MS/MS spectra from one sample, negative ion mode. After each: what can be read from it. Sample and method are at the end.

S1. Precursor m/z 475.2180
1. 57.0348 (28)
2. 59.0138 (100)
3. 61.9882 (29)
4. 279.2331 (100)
Tentative composition C22H35O11-. This ion alone may not settle the call. (p = 0.82) The spectrum may be mixed. RT = 2.4 min Collision energy 30.
Fragment ions: 57.0348: C3H5O-; 59.0138: C2H3O2-; 279.2331: C18H31O2- (loss of C4H4O9)

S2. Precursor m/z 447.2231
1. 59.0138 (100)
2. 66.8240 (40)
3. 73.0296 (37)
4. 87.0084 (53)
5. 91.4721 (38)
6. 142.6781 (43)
The ion is C21H35O10-. (p = 0.99). RT = 2.4 min Collision energy 30.
Fragment ions: 59.0138: C2H3O2-; 73.0296: C3H5O2-; 87.0084: C3H3O3-

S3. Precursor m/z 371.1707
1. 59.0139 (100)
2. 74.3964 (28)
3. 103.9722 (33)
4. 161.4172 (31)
The ion is C18H27O8-. A better scan would help confirm this. (p = 0.97) The spectrum may be mixed. RT = 2.4 min Collision energy 30.
Fragment ions: 59.0139: C2H3O2-

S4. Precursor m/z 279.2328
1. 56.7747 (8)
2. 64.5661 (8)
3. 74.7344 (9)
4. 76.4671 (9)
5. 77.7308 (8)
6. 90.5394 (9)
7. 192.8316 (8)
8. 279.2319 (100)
Tentative composition C18H31O2-. A better scan would help confirm this. RT = 2.4 min Collision energy 30.

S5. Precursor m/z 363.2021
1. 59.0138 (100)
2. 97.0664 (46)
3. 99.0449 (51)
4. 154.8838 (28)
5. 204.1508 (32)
Tentative composition C17H31O8-. (p = 0.86). RT = 2.4 min Collision energy 30.
Fragment ions: 59.0138: C2H3O2-; 97.0664: C6H9O-; 99.0449: C5H7O2-

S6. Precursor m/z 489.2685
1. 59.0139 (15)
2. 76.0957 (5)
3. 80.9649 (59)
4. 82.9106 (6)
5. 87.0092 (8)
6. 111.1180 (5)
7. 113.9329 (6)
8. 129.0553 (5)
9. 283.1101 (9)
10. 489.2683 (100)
No formula scored well. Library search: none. RT = 2.4 min Collision energy 30.

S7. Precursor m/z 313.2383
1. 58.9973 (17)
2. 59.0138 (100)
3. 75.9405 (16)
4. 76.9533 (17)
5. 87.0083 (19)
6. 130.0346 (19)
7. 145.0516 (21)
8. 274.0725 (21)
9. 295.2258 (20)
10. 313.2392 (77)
Tentative composition C18H33O4-. (p = 0.88) The spectrum may be mixed. RT = 2.4 min Collision energy 30.
Fragment ions: 59.0138: C2H3O2-; 87.0083: C3H3O3-; 145.0516: C6H9O4- (loss of C12H24); 313.2392: precursor

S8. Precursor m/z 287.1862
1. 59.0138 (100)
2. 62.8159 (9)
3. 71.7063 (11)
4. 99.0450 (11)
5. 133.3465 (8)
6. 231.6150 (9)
Tentative composition C15H27O5-. (p = 0.88) The spectrum may be mixed. RT = 2.4 min Collision energy 30.
Fragment ions: 59.0138: C2H3O2-; 99.0450: C5H7O2- (loss of C10H20O3)

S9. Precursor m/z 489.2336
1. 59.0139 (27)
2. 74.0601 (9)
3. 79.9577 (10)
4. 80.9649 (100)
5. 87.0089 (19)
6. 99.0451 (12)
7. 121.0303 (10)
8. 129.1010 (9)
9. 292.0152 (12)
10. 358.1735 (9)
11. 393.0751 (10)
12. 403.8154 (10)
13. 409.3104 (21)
Tentative composition C23H37O11-. A better scan would help confirm this. The spectrum may be mixed. RT = 2.4 min Collision energy 30.

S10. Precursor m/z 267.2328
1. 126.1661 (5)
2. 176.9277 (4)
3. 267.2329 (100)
The ion is C17H31O2-. A better scan would help confirm this. RT = 2.4 min Collision energy 30.

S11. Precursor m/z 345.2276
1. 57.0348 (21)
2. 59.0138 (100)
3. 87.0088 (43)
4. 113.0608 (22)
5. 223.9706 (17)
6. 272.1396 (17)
Tentative composition C18H33O6-. (p = 0.85) The spectrum may be mixed. RT = 2.4 min Collision energy 30.
Fragment ions: 57.0348: C3H5O-; 59.0138: C2H3O2-; 87.0088: C3H3O3-; 113.0608: C6H9O2-

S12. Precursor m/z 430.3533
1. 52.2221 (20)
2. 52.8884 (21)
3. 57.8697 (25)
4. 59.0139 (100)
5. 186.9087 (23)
Tentative composition C24H48NO5-. A better scan would help confirm this. (p = 0.77). RT = 2.4 min Collision energy 30.
Fragment ions: 59.0139: C2H3O2-

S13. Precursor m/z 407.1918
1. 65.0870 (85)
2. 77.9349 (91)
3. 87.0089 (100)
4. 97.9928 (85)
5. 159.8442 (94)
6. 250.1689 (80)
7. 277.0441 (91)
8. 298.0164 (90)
Tentative composition C18H31O10-. Much of the strong signal is not assigned to this ion. RT = 2.4 min Collision energy 30.

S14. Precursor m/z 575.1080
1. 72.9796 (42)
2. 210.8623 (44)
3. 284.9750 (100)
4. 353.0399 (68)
Reads as inorganic or metal-containing ion. (p = 0.65) The spectrum may be mixed. RT = 2.4 min Collision energy 30.

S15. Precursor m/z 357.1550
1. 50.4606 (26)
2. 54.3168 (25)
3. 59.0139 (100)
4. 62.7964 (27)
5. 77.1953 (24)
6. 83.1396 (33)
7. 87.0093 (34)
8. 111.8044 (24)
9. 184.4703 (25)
The ion is C17H25O8-. Much of the strong signal is not assigned to this ion. The spectrum may be mixed. RT = 2.4 min Collision energy 30.

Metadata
Source: Caenorhabditis elegans
Instrument: Thermo Orbitrap ID-X Tribrid
This injection: method: negative mode lipidomics, C18; material: whole worms (day 1 adults); time: day 1 adult; medium: NGM plates with OP50, 51 mM NaCl; genotype: osm-8(dr170) mutant; sample source: C.Elegans tissue
Project: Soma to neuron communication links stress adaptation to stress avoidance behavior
